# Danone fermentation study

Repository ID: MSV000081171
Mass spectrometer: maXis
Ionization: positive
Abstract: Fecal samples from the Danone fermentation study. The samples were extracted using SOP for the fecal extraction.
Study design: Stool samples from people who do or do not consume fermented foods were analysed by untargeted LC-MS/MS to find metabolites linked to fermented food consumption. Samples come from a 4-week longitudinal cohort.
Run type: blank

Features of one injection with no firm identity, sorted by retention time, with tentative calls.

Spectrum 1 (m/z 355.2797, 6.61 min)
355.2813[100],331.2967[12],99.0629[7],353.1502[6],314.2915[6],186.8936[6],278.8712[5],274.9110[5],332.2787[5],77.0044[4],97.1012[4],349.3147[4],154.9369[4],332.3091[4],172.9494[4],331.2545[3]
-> Best ion formula, uncertain: C19H40NaO4+. Another ion of the same compound would help confirm this.

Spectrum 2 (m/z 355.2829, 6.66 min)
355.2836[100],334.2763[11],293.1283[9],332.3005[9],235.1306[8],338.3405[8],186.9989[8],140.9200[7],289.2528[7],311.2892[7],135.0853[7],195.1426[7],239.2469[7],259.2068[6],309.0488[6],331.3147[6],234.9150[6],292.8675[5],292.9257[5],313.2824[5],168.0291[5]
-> Best ion formula, uncertain: C21H39O4+. This scan alone may not settle the call.

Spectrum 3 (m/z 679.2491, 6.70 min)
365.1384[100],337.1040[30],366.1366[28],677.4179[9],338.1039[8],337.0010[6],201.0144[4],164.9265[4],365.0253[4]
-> Tentative formulas, best first: C35H39N2O12+ (65% of fragment height).

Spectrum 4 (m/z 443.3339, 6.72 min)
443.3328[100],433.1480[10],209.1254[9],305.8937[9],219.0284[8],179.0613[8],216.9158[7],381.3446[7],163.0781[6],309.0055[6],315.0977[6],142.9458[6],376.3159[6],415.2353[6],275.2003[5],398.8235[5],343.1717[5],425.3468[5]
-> Best ion formula, uncertain: C23H48NaO6+. Another ion of the same compound would help confirm this.

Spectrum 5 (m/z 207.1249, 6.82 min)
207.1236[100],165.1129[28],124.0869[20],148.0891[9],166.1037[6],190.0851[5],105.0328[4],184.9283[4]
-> Ion C10H15N4O+, likely [M+H]+ of C10H14N4O; structure open. Confidence 0.82.
Peak formulas, by exact mass: 105.0328: C7H5O+ | 124.0869: C6H10N3+ loss of C4H5NO | 165.1129: C8H13N4+ loss of C2H2O | 207.1236: C10H15N4O+ precursor

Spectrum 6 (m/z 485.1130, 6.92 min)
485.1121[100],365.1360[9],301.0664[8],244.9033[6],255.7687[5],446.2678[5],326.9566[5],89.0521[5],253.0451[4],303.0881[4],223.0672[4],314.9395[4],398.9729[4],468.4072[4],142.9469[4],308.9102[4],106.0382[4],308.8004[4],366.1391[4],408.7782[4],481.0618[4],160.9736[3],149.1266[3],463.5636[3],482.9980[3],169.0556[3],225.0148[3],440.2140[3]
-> Best ion formula, uncertain: C23H21F3N2NaO3S+. Another ion of the same compound would help confirm this.

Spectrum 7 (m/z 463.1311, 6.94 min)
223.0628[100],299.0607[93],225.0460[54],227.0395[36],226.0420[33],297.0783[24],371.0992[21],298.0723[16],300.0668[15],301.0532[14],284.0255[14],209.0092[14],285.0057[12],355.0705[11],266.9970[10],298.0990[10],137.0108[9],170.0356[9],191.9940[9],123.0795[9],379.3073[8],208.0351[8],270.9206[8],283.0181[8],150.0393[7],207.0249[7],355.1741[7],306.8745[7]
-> Best ion formula, uncertain: C23H22F3N2O3S+. Confidence 0.86.
Peak formulas, by exact mass: 123.0795: C8H11O+ | 191.9940: C3H5F3NO3S+ | 284.0255: C14H8N2O3S+• | 298.0723: C11H15F3NO3S+ | 301.0532: C16H9F2NO3+•

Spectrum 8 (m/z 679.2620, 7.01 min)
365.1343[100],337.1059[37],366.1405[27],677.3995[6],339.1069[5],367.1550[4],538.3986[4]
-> Tentative formulas, best first: C37H40N2NaO9+ (69% of fragment height).

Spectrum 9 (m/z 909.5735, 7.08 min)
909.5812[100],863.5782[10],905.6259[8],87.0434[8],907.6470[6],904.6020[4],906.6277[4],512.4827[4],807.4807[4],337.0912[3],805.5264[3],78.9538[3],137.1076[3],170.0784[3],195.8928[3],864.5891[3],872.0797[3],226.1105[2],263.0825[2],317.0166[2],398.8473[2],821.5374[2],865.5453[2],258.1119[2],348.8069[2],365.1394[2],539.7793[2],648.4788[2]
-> Low-mass fragments fit 137.1076 C8H13N2+, 87.0434 C4H7O2+.

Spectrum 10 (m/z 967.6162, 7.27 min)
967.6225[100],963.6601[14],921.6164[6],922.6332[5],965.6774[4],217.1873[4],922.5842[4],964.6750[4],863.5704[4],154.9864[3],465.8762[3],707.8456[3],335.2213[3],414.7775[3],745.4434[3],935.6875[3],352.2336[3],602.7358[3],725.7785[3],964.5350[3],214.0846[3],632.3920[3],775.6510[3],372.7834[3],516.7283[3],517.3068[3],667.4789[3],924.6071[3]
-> Precursor loses HNCO to 924.6071.

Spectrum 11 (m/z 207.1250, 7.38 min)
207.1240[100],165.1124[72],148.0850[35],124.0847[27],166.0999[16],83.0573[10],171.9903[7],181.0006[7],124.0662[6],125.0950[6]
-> Best ion formula, uncertain: C10H15N4O+. This scan alone may not settle the call.

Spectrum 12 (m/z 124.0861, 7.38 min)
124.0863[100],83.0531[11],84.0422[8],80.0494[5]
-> Best ion formula, uncertain: C6H10N3+. This scan alone may not settle the call.

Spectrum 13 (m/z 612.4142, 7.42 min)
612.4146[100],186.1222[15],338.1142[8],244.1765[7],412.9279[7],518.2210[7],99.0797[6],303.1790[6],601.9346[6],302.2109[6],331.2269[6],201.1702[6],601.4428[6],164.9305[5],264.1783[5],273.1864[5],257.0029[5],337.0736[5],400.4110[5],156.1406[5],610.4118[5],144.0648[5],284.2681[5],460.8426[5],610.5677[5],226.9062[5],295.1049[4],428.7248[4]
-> Low-mass fragments fit 144.0648 C6H10NO3+.

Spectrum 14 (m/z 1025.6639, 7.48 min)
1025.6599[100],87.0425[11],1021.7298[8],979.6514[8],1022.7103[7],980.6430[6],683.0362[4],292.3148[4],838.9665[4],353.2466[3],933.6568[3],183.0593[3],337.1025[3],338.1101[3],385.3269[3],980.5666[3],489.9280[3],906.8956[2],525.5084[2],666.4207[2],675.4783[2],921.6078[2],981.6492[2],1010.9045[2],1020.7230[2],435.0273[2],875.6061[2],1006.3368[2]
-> Precursor loses CH3NO to 980.6430.

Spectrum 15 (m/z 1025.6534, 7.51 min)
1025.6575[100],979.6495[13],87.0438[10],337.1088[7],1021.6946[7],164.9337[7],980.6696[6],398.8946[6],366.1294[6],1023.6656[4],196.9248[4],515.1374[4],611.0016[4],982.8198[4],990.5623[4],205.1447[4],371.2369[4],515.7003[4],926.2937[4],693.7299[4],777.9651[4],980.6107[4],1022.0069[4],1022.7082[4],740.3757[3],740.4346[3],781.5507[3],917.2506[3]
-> Precursor loses CH2O2 to 979.6495. Low-mass fragments fit 87.0438 C4H7O2+.

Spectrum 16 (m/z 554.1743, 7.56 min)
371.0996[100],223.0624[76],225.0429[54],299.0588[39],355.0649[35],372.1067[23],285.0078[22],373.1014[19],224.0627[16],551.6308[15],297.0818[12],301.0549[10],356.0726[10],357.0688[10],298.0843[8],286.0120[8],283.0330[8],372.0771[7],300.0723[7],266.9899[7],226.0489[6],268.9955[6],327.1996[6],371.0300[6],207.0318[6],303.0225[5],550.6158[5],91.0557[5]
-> Reads as siloxane background ion. Confidence 0.95.

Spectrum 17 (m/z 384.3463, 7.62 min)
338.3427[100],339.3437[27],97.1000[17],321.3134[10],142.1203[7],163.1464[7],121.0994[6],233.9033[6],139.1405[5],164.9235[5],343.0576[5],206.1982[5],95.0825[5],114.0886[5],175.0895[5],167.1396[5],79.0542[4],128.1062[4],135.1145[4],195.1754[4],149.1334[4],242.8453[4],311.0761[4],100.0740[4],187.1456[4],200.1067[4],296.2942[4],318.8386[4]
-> Ion C23H46NO3+, likely [M+H]+ of C23H45NO3; structure open. Confidence 0.79.
Peak formulas, by exact mass: 79.0542: C6H7+ | 128.1062: C7H14NO+ | 296.2942: C19H38NO+ loss of C4H8O2 | 321.3134: C22H41O+ loss of CH5NO2 | 338.3427: C22H44NO+ loss of CH2O2

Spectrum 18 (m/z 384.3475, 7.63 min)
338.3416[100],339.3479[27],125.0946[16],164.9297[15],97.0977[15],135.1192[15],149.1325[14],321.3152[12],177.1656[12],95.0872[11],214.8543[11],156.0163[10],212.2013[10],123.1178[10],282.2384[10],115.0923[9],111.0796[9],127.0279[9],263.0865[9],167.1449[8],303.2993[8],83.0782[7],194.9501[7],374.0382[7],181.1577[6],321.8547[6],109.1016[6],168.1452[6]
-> Ion formula C23H46NO3+; adduct and structure open.

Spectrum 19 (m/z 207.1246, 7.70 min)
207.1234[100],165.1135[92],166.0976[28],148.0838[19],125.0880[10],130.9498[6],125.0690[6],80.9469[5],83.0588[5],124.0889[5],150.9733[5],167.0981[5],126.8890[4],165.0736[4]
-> Ion formula C10H15N4O+; adduct and structure open. This scan alone may not settle the call. Confidence 0.97.
Peak formulas, by exact mass: 165.1135: C8H13N4+ loss of C2H2O | 166.0976: C8H12N3O+ loss of C2H3N | 207.1234: C10H15N4O+ precursor
